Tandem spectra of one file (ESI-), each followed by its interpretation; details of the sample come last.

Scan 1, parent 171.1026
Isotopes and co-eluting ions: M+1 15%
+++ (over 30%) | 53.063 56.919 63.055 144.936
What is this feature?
Tentative composition C9H15O3-. This scan alone may not settle the call. Some main peaks are unassigned, so the spectrum may be mixed. RT = 859 s Energy setting: 35.

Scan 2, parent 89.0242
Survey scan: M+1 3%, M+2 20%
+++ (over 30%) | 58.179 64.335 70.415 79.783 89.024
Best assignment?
Ion formula C3H5O3-; adduct and structure open. This scan alone may not settle the call. Some main peaks are unassigned, so the spectrum may be mixed. RT = 860 s Energy setting: 35.

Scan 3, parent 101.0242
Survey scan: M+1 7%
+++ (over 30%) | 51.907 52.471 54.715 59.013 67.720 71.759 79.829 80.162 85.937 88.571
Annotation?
Ion formula C4H5O3-; adduct and structure open. This scan alone may not settle the call. Some main peaks are unassigned, so the spectrum may be mixed. RT = 855 s Energy setting: 35.

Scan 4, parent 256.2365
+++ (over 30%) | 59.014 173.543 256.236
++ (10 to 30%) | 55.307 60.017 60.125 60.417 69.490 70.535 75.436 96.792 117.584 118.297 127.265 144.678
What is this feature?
Ion formula C16H31O2-; adduct and structure open. The selected precursor is its M+1 isotope peak. RT = 850 s Energy setting: 35.

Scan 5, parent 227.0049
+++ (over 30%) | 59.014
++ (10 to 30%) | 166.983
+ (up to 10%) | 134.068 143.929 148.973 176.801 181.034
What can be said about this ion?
Neutral losses: C2H4O2 to 166.983. Formula candidates: C6H11O5S2- 0.34. RT = 858 s Energy setting: 35.

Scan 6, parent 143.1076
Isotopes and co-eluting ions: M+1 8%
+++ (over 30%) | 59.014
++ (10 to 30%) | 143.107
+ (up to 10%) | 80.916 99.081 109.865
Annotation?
Ion C8H15O2-, likely [M-H]- of C8H16O2; structure open. Estimated probability 0.75. RT = 856 s Energy setting: 35.
Peak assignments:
59.014 C2H3O2- (loss of C6H12)
143.107 precursor
Candidates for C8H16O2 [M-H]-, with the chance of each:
8% octanoate, CCCCCCCC(=O)O
6% Hexyl acetate, CCCCCCOC(C)=O
4% 2-Ethylbutyl acetate, CCC(CC)COC(C)=O
82% none of these

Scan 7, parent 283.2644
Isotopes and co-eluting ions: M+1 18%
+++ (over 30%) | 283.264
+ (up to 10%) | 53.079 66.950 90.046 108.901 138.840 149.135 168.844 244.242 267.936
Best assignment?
Tentative composition C18H35O2-. RT = 853 s Energy setting: 35.

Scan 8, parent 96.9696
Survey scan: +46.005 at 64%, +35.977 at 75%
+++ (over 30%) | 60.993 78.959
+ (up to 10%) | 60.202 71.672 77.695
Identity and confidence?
Tentative composition CH2ClO3-. This scan alone may not settle the call. Estimated probability 0.85. RT = 856 s Energy setting: 35.
Peak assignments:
60.993 CHO3- (loss of HCl)
78.959 CClO2- (loss of H2O)

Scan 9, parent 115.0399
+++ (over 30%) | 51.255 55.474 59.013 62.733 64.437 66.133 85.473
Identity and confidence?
Ion formula C5H7O3-; adduct and structure open. This scan alone may not settle the call. Some main peaks are unassigned, so the spectrum may be mixed. The spectrum may be mixed. RT = 852 s Energy setting: 35.

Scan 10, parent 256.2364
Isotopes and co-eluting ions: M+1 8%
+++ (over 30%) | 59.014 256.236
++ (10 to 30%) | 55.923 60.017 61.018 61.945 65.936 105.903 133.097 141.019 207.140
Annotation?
Ion formula C16H31O2-; adduct and structure open. The selected precursor is its M+1 isotope peak. RT = 855 s Energy setting: 35.

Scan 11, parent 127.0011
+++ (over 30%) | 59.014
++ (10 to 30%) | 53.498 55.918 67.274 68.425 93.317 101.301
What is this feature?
Tentative composition C3H4NaO4-. This ion alone may not settle the call. Estimated probability 0.75. RT = 849 s Energy setting: 35.
Peak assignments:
59.014 C2H3O2- (loss of CHNaO2)

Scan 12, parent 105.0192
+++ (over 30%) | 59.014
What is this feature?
Ion formula C3H5O4-; adduct and structure open. This scan alone may not settle the call. Estimated probability 0.98. RT = 848 s Energy setting: 35.
Peak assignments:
59.014 C2H3O2- (loss of CH2O2)

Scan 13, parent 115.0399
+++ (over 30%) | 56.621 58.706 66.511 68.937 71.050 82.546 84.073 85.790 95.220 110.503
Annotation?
Ion formula C5H7O3-; adduct and structure open. This scan alone may not settle the call. Some main peaks are unassigned, so the spectrum may be mixed. The spectrum may be mixed. RT = 857 s Energy setting: 35.

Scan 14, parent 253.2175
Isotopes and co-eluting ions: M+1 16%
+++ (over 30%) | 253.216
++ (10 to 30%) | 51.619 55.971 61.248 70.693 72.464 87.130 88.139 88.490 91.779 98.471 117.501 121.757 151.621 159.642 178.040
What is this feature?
Tentative composition C16H29O2-. This scan alone may not settle the call. Some main peaks are unassigned, so the spectrum may be mixed. RT = 853 s Energy setting: 35.

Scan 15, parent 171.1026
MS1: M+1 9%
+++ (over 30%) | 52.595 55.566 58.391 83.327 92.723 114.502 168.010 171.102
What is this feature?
Tentative composition C9H15O3-. This scan alone may not settle the call. Some main peaks are unassigned, so the spectrum may be mixed. RT = 848 s Energy setting: 35.

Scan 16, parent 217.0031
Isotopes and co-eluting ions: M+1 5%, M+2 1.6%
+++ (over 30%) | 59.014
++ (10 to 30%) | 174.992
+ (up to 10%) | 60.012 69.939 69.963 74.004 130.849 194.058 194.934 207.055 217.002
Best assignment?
Neutral losses: C2H2O to 174.992. Formula candidates: C4H11O6P2- 0.13. RT = 851 s Energy setting: 35.

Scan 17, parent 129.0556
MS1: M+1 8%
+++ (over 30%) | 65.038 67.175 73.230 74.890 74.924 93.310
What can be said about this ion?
Ion formula C6H9O3-; adduct and structure open. This scan alone may not settle the call. Some main peaks are unassigned, so the spectrum may be mixed. RT = 859 s Energy setting: 35.

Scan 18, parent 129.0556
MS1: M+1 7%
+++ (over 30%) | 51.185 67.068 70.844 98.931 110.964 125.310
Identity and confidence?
Ion formula C6H9O3-; adduct and structure open. This scan alone may not settle the call. Some main peaks are unassigned, so the spectrum may be mixed. RT = 848 s Energy setting: 35.

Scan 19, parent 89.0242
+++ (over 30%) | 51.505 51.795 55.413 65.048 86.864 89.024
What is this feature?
Ion formula C3H5O3-; adduct and structure open. May be an in-source fragment. Some main peaks are unassigned, so the spectrum may be mixed. RT = 855 s Energy setting: 35.

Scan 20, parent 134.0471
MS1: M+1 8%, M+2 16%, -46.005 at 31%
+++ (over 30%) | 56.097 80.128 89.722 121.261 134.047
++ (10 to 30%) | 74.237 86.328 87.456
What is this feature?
Tentative composition C5H4N5-. This scan alone may not settle the call. Some main peaks are unassigned, so the spectrum may be mixed. RT = 850 s Energy setting: 35.

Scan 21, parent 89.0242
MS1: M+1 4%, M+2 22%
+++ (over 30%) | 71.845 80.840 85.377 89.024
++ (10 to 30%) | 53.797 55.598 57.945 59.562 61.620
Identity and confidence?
Ion formula C3H5O3-; adduct and structure open. May be an in-source fragment. Some main peaks are unassigned, so the spectrum may be mixed. RT = 849 s Energy setting: 35.

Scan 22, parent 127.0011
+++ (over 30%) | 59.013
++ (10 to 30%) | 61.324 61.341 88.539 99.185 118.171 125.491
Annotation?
Ion C3H4NaO4-, likely [M+Na-2H]- of C3H6O4; structure open. This ion alone may not settle the call. Estimated probability 0.86. RT = 855 s Energy setting: 35.
Peak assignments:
59.013 C2H3O2- (loss of CHNaO2)

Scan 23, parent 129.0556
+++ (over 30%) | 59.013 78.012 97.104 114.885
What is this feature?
Ion formula C6H9O3-; adduct and structure open. This scan alone may not settle the call. Some main peaks are unassigned, so the spectrum may be mixed. RT = 854 s Energy setting: 35.

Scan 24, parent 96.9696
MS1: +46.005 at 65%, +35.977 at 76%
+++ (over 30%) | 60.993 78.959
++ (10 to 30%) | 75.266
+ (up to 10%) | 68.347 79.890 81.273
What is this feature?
Tentative composition CH2ClO3-. This scan alone may not settle the call. Estimated probability 0.85. RT = 851 s Energy setting: 35.
Peak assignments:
60.993 CHO3- (loss of HCl)
78.959 CClO2- (loss of H2O)

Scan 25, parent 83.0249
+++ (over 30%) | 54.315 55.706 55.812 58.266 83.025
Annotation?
Ion formula C3H3N2O-; adduct and structure open. This scan alone may not settle the call. Some main peaks are unassigned, so the spectrum may be mixed. RT = 850 s Energy setting: 35.

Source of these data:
Source: Vibrio cholerae
Instrument: Thermo Fusion Orbitrap
This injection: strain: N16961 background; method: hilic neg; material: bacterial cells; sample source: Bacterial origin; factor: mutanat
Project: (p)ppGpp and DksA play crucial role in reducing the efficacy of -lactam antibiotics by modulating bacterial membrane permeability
